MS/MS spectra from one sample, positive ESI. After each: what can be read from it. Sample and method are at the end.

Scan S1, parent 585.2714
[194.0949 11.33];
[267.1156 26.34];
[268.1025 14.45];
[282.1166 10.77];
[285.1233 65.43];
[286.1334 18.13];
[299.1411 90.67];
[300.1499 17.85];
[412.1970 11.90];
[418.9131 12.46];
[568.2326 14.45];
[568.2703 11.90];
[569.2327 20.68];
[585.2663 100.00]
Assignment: Ion formula probably C33H37N4O6+. A better scan would help confirm this. tR 2.9 min.
Ranked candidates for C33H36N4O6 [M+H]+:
- 5% C=CC1=C(C)C(=O)NC1=Cc1[nH]c(Cc2[nH]c(C=C3NC(=O)C(C)=C3C=C)c(C)c2CCC(=O)O)c(CCC(=O)O)c1C
- 3% C=Cc1c(Cc2[nH]c(C=c3[nH]c(O)c(CCC(=O)O)c3=C)c(C)c2C=C)[nH]c(C=c2[nH]c(O)c(CCC(=O)O)c2=C)c1C
- 3% C=C=c1c(C)c(O)[nH]c1=Cc1[nH]c(Cc2[nH]c(C=c3[nH]c(O)c(C)c3=C=C)c(C)c2CCC(=O)O)c(CCC(=O)O)c1C
- 89% something else
Fragment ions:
- 194.0949 C14H12N+
- 285.1233 C16H17N2O3+
- 286.1334 C19H16N3+
- 300.1499 C20H18N3+
- 585.2663 C33H37N4O6+ (precursor)

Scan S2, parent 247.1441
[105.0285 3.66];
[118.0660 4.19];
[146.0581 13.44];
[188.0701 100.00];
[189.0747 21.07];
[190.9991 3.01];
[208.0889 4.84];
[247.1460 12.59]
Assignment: Composition C14H19N2O2+; not identified further. A better scan would help confirm this. tR 2.0 min.
Fragment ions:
- 118.0660 C8H8N+
- 188.0701 C11H10NO2+ (loss of C3H9N)
- 247.1460 C14H19N2O2+ (precursor)

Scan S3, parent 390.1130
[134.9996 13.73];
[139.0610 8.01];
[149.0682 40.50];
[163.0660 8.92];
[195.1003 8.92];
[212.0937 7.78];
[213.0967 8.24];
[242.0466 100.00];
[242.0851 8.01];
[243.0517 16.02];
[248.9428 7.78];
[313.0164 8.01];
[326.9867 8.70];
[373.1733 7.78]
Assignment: Likely COC(=O)c1cnc(CS(=O)c2nc3ccc(OC)cc3[nH]2)c(C)c1OC (C18H19N3O5S, [M+H]+). tR 3.1 min.
Ranked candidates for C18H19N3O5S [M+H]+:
- 73% COC(=O)c1cnc(CS(=O)c2nc3ccc(OC)cc3[nH]2)c(C)c1OC
- 27% something else
Fragment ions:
- 139.0610 C4H11O5+
- 242.0851 C11H16NO3S+

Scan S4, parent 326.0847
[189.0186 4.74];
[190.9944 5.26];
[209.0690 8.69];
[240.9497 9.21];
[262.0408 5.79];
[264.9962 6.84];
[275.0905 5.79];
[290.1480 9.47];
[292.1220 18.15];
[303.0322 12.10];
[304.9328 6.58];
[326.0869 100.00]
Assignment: Ion formula probably C18H14ClFN3+. A better scan would help confirm this. tR 3.0 min.

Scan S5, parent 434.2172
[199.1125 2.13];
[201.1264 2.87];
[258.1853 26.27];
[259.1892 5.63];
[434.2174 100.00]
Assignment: [M+H]+ of C23H31NO7; a weak lead is dextrorphan O-glucuronide, CN1CCC23CCCCC2C1Cc1ccc(OC2OC(C(=O)O)C(O)C(O)C2O)cc13 or something close to it. tR 2.2 min.
Ranked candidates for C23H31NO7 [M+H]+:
- 68% dextrorphan O-glucuronide, CN1CCC23CCCCC2C1Cc1ccc(OC2OC(C(=O)O)C(O)C(O)C2O)cc13
- 3% C[N+]1(C2OC(C(=O)[O-])C(O)C(O)C2O)CCC23CCCCC2C1Cc1ccc(O)cc13 (in silico)
- 29% something else
Fragment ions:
- 199.1125 C14H15O+
- 201.1264 C14H17O+
- 258.1853 C17H24NO+
- 434.2174 C23H32NO7+ (precursor)

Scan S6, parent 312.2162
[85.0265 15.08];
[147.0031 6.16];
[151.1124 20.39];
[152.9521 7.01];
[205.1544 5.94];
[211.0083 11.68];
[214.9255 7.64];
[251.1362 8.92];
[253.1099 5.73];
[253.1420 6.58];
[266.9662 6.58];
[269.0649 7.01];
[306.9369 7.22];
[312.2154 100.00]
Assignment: Ion formula probably C17H30NO4+. A better scan would help confirm this. tR 3.0 min.

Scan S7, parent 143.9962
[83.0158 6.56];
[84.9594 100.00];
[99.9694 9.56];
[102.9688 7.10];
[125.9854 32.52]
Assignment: Likely inorganic or metal-containing ion. tR 0.2 min.

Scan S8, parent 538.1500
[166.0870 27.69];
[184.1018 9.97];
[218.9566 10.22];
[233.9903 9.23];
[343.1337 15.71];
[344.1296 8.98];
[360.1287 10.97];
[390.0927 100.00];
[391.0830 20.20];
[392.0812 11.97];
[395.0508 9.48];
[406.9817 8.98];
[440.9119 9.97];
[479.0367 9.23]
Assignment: [M+H]+ of C23H27N3O10S; a weak lead is COc1ccc2nc(S(=O)Cc3ncc(COC4OC(C(=O)O)C(O)C(O)C4O)c(OC)c3C)[nH]c2c1 or something close to it. A better scan would help confirm this. tR 2.5 min.
Ranked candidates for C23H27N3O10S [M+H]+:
- 37% COc1ccc2nc(S(=O)Cc3ncc(COC4OC(C(=O)O)C(O)C(O)C4O)c(OC)c3C)[nH]c2c1
- 63% something else
Fragment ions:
- 166.0870 C9H12NO2+
- 395.0508 C16H15N2O8S+

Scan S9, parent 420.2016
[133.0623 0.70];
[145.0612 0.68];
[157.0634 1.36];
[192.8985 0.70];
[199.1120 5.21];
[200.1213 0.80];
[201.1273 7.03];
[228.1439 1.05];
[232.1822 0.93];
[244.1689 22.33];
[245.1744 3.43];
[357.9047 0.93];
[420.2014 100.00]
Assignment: [M+H]+ of C22H29NO7; a weak lead is O=C(O)C1OC(Oc2ccc3c(c2)C24CCCCC2C(C3)NCC4)C(O)C(O)C1O or something close to it. tR 2.2 min.
Ranked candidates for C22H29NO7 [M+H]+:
- 65% O=C(O)C1OC(Oc2ccc3c(c2)C24CCCCC2C(C3)NCC4)C(O)C(O)C1O
- 4% O=C(O)C1OC(Oc2ccc3c(c2)C24CCNC(CC2)CC4CC3)C(O)C(O)C1O
- 31% something else
Fragment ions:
- 157.0634 C11H9O+
- 199.1120 C14H15O+
- 201.1273 C14H17O+
- 244.1689 C16H22NO+
- 420.2014 C22H30NO7+ (precursor)

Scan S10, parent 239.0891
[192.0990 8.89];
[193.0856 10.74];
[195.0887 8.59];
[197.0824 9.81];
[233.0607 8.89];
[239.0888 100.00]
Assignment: Composition C12H15O5+; not identified further. A better scan would help confirm this. tR 2.7 min.

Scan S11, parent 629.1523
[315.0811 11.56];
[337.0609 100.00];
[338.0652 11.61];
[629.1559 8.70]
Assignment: Formula candidates: C30H29O15+ 0.28. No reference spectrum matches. tR 0.3 min.

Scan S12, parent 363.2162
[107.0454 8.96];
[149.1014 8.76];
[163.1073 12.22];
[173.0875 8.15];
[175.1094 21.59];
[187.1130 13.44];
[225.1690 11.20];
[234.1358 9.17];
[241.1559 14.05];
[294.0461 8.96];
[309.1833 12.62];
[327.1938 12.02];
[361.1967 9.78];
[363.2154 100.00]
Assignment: Composition C21H31O5+; not identified further. A better scan would help confirm this. tR 3.1 min.

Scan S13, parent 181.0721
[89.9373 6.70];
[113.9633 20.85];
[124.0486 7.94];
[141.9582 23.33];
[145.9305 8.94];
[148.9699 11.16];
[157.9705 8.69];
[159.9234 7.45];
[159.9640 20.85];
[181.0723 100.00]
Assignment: Composition C7H9N4O2+; not identified further. A better scan would help confirm this. tR 1.6 min.

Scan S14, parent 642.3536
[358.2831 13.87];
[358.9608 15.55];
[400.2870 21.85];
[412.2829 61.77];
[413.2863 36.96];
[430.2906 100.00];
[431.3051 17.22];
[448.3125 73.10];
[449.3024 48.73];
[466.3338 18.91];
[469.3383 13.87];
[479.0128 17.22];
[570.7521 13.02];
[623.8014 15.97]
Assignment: Ion formula probably C32H52NO12+. A better scan would help confirm this. tR 3.2 min.
Ranked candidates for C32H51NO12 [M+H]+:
- 24% CC(CCC(=O)NCC(=O)O)C1CCC2C3C(O)CC4CC(OC5OC(C(=O)O)C(O)C(O)C5O)CCC4(C)C3CC(O)C12C
- 4% CC(CCC(=O)NCC(=O)O)C1CCC2C3CCC4CC(OC5OC(C(=O)O)C(O)C(O)C5O)CC(O)C4(C)C3CC(O)C12C
- 72% something else
Fragment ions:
- 400.2870 C25H38NO3+
- 412.2829 C26H38NO3+
- 449.3024 C30H41O3+

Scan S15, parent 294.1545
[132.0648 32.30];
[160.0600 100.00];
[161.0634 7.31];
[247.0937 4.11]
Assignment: Likely formula C12H23NO7 ([M+H]+, ion C12H24NO7+). tR 0.4 min.
Fragment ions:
- 132.0648 C5H10NO3+
- 160.0600 C6H10NO4+

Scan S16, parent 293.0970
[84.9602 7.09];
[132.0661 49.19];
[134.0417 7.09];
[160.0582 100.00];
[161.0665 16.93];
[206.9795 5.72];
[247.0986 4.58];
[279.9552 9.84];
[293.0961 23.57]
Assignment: Composition C10H17N2O8+; not identified further. A better scan would help confirm this. tR 1.0 min.

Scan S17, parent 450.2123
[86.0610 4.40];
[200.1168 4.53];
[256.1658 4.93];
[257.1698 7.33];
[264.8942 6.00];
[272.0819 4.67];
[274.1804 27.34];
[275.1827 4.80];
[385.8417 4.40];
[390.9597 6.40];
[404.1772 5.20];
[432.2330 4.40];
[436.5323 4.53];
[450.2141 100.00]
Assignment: Ion formula probably C23H32NO8+. A better scan would help confirm this. tR 2.2 min.

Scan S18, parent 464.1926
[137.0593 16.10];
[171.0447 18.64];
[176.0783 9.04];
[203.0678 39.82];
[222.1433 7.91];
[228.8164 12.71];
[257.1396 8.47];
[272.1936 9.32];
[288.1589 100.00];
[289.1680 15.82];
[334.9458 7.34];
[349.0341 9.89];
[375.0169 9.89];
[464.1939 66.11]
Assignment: Likely formula C23H29NO9 ([M+H]+, ion C23H30NO9+). A better scan would help confirm this. tR 3.0 min.
Ranked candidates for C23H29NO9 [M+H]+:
- 18% COc1cc(C=CC=CC(=O)N2CCCCC2)ccc1OC1OC(C(=O)O)C(O)C(O)C1O (in silico)
- 82% something else
Fragment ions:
- 137.0593 C8H9O2+
- 171.0447 C11H7O2+
- 257.1396 C13H21O5+
- 288.1589 C17H22NO3+
- 464.1939 C23H30NO9+ (precursor)

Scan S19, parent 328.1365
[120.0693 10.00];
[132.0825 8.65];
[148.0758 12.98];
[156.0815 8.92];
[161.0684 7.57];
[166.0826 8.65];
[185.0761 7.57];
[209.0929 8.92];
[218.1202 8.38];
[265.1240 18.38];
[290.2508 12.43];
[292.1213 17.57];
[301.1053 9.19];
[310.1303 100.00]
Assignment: Likely formula C15H21NO7 ([M+H]+, ion C15H22NO7+). A better scan would help confirm this. tR 0.7 min.
Ranked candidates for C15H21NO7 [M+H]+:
- 13% O=CC(NC(Cc1ccccc1)C(=O)O)C(O)C(O)C(O)CO
- 87% something else
Fragment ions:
- 132.0825 C9H10N+
- 148.0758 C9H10NO+
- 156.0815 C11H10N+
- 218.1202 C13H16NO2+
- 292.1213 C15H18NO5+ (loss of 2 H2O)
- 310.1303 C15H20NO6+ (loss of H2O)

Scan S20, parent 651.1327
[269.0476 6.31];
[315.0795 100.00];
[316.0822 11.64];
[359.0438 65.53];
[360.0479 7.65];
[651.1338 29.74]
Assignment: Formula candidates: C25H32O18P+ 0.21; C30H28NaO15+ 0.13. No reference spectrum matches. tR 0.3 min.

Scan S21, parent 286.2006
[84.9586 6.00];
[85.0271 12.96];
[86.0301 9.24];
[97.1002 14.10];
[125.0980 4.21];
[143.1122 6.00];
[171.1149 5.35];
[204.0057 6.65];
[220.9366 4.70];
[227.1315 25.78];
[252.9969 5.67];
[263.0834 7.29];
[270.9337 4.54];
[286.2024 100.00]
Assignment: Composition C15H28NO4+; not identified further. tR 2.9 min.

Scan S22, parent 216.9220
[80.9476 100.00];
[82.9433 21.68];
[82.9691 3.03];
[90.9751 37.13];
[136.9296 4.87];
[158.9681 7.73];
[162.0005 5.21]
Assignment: Probably not a sample metabolite as such: salt cluster ion, C2O2ClF3Na3+. tR 0.2 min.

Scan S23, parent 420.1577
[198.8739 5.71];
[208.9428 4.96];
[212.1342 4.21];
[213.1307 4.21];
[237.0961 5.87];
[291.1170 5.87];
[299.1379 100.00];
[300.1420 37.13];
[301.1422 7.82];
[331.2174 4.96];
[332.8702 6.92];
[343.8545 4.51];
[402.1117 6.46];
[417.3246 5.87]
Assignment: Likely formula C20H25N3O5S ([M+H]+, ion C20H26N3O5S+). tR 3.0 min.
Fragment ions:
- 213.1307 C12H21OS+
- 237.0961 C13H17O2S+
- 291.1170 C15H19N2O2S+
- 299.1379 C17H19N2O3+

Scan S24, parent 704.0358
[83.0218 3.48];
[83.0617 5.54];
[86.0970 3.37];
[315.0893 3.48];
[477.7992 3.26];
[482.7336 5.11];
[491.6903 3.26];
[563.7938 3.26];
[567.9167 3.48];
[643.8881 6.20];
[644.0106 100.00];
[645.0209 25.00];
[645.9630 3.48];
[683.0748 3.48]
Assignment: Neutral losses: C2H4O2 to 644.0106. Small ions: 83.0617 C4H7N2+. No confident formula. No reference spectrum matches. tR 0.9 min.

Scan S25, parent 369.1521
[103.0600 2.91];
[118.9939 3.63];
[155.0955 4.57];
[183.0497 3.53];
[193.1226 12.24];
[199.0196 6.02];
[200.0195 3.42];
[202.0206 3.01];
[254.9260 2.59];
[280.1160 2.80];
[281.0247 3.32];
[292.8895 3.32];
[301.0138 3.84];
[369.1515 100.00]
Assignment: Ion formula probably C16H26NaO8+. A better scan would help confirm this. tR 2.8 min.

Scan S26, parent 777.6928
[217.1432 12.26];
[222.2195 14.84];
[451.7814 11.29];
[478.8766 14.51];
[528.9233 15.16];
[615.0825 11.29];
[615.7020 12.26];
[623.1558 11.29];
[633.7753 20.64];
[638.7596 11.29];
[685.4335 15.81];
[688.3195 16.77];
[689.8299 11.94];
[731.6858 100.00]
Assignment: Ion formula probably C47H94NaO6+. A better scan would help confirm this. Some main peaks are unassigned, so the spectrum may be mixed. tR 3.4 min.

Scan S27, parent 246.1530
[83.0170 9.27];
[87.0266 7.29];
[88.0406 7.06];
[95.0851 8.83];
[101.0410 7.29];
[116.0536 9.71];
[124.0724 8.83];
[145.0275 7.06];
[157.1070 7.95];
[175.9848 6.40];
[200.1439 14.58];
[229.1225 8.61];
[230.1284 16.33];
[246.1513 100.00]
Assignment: Composition C12H24NO2S+; not identified further. A better scan would help confirm this. tR 3.4 min.

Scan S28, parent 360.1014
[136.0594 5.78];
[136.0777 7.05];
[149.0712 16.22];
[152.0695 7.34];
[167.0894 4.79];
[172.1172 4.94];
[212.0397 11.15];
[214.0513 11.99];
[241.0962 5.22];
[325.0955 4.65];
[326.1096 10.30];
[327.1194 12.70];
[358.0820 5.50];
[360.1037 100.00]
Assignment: Ion formula probably C17H18N3O4S+. tR 2.6 min.
Ranked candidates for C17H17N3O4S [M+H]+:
- 45% Omeprazole sulfide 5-carboxylic acid, COc1ccc2nc(SCc3ncc(C(=O)O)c(OC)c3C)[nH]c2c1
- 55% something else
Fragment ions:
- 136.0594 C4H10NO4+
- 149.0712 C8H9N2O+
- 152.0695 C8H10NO2+
- 241.0962 C14H13N2O2+
- 360.1037 C17H18N3O4S+ (precursor)

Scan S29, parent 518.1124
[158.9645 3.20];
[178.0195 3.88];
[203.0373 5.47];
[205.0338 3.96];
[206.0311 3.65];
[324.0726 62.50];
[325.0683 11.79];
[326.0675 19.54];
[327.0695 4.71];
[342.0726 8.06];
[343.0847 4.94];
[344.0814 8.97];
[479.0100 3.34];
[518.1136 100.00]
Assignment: [M+H]+ of C24H21ClFN3O7; a weak lead is 1-hydroxymidazolam beta-glucuronide, O=C(O)C1OC(OCc2ncc3n2-c2ccc(Cl)cc2C(c2ccccc2F)=NC3)C(O)C(O)C1O or something close to it. tR 2.8 min.
Ranked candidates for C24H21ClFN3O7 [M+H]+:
- 65% 1-hydroxymidazolam beta-glucuronide, O=C(O)C1OC(OCc2ncc3n2-c2ccc(Cl)cc2C(c2ccccc2F)=NC3)C(O)C(O)C1O
- 35% something else
Fragment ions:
- 205.0338 C7H9O7+
- 518.1136 C24H22ClFN3O7+ (precursor)

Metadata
Organism or sample type: Homo sapiens
MS platform: maXis
Preparation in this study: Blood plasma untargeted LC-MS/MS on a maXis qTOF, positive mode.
Run details: material: blood plasma; treatment: probe drugs (omeprazole, dextromethorphan, caffeine, midazolam); time: 240 min after dosing; clinical group: after antibiotics; method: LC-MS/MS positive mode maXis
Dataset: INN - Drug Metabolism Blood
Keywords: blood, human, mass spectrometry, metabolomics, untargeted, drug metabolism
